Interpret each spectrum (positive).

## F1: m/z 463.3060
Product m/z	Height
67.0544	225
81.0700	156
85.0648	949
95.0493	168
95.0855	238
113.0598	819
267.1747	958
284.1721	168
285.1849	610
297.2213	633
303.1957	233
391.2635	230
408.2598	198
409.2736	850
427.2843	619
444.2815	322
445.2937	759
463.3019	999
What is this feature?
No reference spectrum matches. Formula candidates: C27H43O6+ (score 0.92, explains 77%). Neutral losses: 2 H2O to 427.2843, 3 H2O to 409.2736. Low-mass fragments fit 113.0598 C6H9O2+, 95.0855 C7H11+, 95.0493 C6H7O+, 85.0648 C5H9O+, 67.0544 C5H7+. Retention time: 5.5 min.

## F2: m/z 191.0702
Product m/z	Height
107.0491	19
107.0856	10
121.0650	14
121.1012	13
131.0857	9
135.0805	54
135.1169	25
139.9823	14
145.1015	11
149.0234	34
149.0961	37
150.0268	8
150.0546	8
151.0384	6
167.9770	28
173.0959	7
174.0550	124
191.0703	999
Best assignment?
Probably not a sample metabolite as such: calcium adduct ion, CaC5H15N2O3+. Estimated probability 0.74. Retention time: 5.6 min.

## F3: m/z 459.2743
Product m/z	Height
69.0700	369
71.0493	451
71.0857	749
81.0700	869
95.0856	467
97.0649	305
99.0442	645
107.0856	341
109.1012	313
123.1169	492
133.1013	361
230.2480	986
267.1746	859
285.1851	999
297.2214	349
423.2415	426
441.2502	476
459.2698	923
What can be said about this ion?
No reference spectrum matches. Formula: undetermined. Neutral losses: C6H10O5 to 297.2214. Low-mass fragments fit 123.1169 C9H15+, 99.0442 C5H7O2+, 95.0856 C7H11+, 81.0700 C6H9+, 71.0857 C5H11+. Retention time: 5.6 min.

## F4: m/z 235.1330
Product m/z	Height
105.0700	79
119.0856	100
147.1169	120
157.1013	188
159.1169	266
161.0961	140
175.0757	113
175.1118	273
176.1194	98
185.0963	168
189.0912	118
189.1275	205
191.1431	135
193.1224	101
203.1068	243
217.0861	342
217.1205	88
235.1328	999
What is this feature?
C14H19O3+; most likely C14H18O3 as [M+H]+. No structure assigned. Class: Pyrans. Estimated probability 0.88. Retention time: 5.6 min.
Ranked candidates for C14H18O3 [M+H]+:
- Phomenin B, CC=C(C)C=C(C)c1cc(OC)c(C)c(=O)o1, p=0.28
- CC=C(C)C=C(C)c1oc(=O)cc(OC)c1C, p=0.14
- CCC=C(C)C=Cc1cc(OC)c(C)c(=O)o1, p=0.04
- not listed, p=0.54

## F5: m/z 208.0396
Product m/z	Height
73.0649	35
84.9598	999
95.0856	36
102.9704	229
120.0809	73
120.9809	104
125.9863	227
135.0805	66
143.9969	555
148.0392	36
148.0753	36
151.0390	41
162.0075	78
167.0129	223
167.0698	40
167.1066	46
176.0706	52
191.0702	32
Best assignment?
Probably not a sample metabolite as such: calcium adduct ion, CaC7H10N3O2+. Estimated probability 0.80. Retention time: 5.6 min.

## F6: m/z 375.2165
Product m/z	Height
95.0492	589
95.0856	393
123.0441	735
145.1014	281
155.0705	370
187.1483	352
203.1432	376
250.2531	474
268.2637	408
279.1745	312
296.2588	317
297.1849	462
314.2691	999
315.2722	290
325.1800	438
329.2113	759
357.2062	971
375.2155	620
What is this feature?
C22H31O5+; most likely C22H30O5 as [M+H]+. No structure assigned. Class: Prenol lipids. Estimated probability 0.92. Retention time: 5.6 min.

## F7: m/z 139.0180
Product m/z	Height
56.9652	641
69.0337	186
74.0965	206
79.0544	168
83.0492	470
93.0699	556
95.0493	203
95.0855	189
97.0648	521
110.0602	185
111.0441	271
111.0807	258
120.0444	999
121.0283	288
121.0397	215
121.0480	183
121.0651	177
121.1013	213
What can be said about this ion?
Probably not a sample metabolite as such: calcium adduct ion, CaC4H7N2O+. A better scan would help confirm this. Estimated probability 0.77. Retention time: 5.6 min.

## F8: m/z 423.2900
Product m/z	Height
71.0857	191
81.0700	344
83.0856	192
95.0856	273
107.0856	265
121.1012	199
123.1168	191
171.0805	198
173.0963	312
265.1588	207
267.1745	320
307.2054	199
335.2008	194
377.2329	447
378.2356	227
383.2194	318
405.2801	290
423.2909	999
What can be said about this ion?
Ion formula C28H39O3+; adduct and structure open. A better scan would help confirm this. Estimated probability 0.96. Retention time: 5.7 min.

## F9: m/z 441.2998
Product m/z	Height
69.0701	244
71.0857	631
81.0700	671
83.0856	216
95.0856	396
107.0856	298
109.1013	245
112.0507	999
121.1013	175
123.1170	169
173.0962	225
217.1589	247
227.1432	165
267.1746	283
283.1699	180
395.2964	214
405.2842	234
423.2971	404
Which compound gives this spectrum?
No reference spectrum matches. Formula: undetermined. Low-mass fragments fit 112.0507 C4H6N3O+, 107.0856 C8H11+, 95.0856 C7H11+, 81.0700 C6H9+, 71.0857 C5H11+. Retention time: 5.7 min.

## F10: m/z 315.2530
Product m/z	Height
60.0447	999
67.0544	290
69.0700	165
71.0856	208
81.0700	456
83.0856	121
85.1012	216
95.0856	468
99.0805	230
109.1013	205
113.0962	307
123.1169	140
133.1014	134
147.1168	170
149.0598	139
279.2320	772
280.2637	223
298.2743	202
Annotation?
Ion formula C18H35O4+; adduct and structure open. Estimated probability 1.00. Retention time: 5.8 min.

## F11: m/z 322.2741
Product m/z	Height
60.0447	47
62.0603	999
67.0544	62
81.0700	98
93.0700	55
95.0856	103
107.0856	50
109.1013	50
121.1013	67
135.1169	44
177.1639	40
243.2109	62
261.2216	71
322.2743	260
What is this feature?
A weak lead: NAE 18:3, C20H35NO2, [M+H]+. Estimated probability 0.97. Retention time: 5.9 min.

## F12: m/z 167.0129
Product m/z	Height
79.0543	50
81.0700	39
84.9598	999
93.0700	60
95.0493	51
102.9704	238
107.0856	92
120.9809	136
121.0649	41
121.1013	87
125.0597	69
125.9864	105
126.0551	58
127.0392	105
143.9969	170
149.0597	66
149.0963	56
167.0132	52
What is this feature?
Likely inorganic or metal-containing ion. Estimated probability 0.80. Retention time: 5.9 min.

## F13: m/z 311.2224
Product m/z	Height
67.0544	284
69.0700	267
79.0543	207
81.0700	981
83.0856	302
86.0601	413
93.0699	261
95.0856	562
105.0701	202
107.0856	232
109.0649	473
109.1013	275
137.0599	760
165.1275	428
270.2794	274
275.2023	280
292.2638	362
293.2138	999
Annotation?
C18H31O4+; most likely C18H30O4 as [M+H]+. No structure assigned. Estimated probability 0.83. Retention time: 5.9 min.

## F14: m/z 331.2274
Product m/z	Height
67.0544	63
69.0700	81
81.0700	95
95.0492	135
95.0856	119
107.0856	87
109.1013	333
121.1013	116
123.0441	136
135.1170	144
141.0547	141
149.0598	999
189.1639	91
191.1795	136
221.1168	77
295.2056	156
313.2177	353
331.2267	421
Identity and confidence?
C21H31O3+; most likely C21H30O3 as [M+H]+. No structure assigned. Class: Prenol lipids. Estimated probability 0.82. Retention time: 6.0 min.

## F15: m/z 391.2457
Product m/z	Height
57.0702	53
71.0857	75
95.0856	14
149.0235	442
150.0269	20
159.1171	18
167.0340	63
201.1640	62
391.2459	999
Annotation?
C21H36NaO5+; most likely C21H36O5 as [M+Na]+. No structure assigned. A better scan would help confirm this. Estimated probability 0.76. Retention time: 6.0 min.

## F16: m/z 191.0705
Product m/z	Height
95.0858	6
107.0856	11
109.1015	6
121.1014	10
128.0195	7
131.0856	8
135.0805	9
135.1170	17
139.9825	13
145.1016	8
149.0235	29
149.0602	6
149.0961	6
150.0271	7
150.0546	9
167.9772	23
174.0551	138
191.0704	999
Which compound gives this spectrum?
Ion formula C11H11O3+; adduct and structure open. May be an in-source fragment. Retention time: 6.0 min.

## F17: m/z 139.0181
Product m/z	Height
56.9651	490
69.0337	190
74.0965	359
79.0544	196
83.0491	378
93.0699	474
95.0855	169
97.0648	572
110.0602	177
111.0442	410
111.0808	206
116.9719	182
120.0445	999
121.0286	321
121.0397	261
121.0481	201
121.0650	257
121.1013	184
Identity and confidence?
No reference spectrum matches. Formula: undetermined. Retention time: 6.0 min.

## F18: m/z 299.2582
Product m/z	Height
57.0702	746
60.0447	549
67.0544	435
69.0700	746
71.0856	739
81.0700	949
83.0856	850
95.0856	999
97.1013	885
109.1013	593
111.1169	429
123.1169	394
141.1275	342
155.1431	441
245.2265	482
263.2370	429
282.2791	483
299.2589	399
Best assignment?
C18H35O3+; most likely C18H34O3 as [M+H]+. No structure assigned. Class: Fatty Acyls. Estimated probability 0.83. Retention time: 6.0 min.
Ranked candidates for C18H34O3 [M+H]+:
- 9-Oxooctadecanoic acid, CCCCCCCCCC(=O)CCCCCCCC(=O)O, p=0.46
- 10-Oxooctadecanoic acid, CCCCCCCCC(=O)CCCCCCCCC(=O)O, p=0.05
- FA 18:1+1O, CCCCCCCCC1OC1CCCCCCCC(=O)O, p=0.04
- not listed, p=0.45

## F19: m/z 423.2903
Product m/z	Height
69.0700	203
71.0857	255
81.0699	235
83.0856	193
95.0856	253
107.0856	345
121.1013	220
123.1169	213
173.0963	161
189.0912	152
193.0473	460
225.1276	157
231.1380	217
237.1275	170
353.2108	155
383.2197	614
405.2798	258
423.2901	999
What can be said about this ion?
Ion formula probably C28H39O3+. Estimated probability 0.83. Retention time: 6.1 min.

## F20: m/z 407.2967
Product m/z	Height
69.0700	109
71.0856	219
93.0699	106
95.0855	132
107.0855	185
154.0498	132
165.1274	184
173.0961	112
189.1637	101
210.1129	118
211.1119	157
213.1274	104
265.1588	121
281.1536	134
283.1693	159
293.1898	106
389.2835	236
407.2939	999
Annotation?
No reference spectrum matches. Formula: undetermined. Low-mass fragments fit 165.1274 C11H17O+, 154.0498 C7H8NO3+, 107.0855 C8H11+, 95.0855 C7H11+, 71.0856 C5H11+. Retention time: 6.2 min.

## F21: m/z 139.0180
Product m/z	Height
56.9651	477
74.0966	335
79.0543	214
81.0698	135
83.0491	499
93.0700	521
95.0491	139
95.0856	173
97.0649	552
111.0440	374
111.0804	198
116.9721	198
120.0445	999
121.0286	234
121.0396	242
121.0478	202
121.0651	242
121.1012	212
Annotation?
Probably not a sample metabolite as such: calcium adduct ion, CaC4H7N2O+. A better scan would help confirm this. Estimated probability 0.77. Retention time: 6.2 min.

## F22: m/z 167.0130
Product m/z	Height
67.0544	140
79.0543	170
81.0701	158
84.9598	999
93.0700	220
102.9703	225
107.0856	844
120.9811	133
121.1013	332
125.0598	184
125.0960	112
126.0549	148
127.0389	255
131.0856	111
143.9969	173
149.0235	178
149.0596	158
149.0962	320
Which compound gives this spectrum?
Likely inorganic or metal-containing ion. A better scan would help confirm this. Estimated probability 0.78. Retention time: 6.3 min.

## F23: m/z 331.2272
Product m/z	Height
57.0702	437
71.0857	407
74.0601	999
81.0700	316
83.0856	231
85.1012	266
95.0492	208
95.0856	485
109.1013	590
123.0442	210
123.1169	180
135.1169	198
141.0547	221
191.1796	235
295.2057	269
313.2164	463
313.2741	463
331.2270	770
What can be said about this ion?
Ion formula C21H31O3+; adduct and structure open. Class: Prenol lipids. Estimated probability 1.00. Retention time: 6.4 min.

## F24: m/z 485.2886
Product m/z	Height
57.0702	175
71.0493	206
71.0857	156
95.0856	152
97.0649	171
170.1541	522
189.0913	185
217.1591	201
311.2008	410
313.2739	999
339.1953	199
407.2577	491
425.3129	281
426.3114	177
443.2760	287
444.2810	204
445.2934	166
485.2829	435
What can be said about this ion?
A weak lead: LPG 16:0, C22H45O9P, [M+H]+. Estimated probability 0.50. Retention time: 6.4 min.

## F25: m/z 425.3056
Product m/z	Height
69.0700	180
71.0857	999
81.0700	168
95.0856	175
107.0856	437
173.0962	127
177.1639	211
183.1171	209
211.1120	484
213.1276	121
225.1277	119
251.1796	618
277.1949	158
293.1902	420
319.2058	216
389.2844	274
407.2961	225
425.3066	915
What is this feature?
Ion formula C28H41O3+; adduct and structure open. A better scan would help confirm this. Estimated probability 0.92. Retention time: 6.5 min.

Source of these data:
Species: Alternaria
MS platform: Q Exactive
Time: 3 weeks
Method: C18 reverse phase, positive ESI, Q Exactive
Material: fungal culture extract
Extract: ethyl acetate
Data set: Chemical and Genetic Fungal Diversity
